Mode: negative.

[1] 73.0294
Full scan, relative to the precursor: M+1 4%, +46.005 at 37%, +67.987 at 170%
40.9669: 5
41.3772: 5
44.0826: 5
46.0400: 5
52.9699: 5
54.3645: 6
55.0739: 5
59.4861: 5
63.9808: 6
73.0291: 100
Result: Best ion formula, uncertain: C3H5O2-. Eluted at 231 s. Energy setting: 35.

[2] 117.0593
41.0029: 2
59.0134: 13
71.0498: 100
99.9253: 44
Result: Unknown. The spectrum may be mixed. Eluted at 234 s. Energy setting: 35.

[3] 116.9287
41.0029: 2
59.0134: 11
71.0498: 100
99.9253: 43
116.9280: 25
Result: No confident match or formula. The spectrum may be mixed. Eluted at 236 s. Energy setting: 35.

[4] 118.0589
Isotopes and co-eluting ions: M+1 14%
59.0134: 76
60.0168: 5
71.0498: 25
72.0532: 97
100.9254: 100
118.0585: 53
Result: The ion is C5H9O3-. What was isolated is the M+1 isotope of that ion. Eluted at 236 s. Energy setting: 35.

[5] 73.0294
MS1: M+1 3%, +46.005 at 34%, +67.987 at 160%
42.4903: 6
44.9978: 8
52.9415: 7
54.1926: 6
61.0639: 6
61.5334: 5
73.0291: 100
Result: The ion is C3H5O2-. Eluted at 237 s. Energy setting: 35.

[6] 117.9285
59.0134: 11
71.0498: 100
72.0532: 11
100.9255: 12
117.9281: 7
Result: Not annotated. The spectrum may be mixed. Eluted at 237 s. Energy setting: 35.

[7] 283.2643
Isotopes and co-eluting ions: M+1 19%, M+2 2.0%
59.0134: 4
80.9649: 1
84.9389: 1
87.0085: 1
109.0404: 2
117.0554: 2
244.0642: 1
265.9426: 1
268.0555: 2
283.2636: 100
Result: The ion is C18H35O2-. Eluted at 239 s. Energy setting: 35.

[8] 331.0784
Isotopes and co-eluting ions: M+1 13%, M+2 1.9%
87.0083: 100 (C3H3O3-)
Result: Best ion formula, uncertain: C12H15N2O9-. Eluted at 242 s. Energy setting: 35.

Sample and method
Species: Homo sapiens
Instrument: Thermo Orbitrap Fusion Lumos Tribrid
Time: day 28 after CAR T infusion
Treatment: CD19 CAR T cell therapy
Material: bone marrow serum
Clinical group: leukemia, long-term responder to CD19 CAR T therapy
Method: HILIC negative
Sample: outcome: Long-term responders
Title: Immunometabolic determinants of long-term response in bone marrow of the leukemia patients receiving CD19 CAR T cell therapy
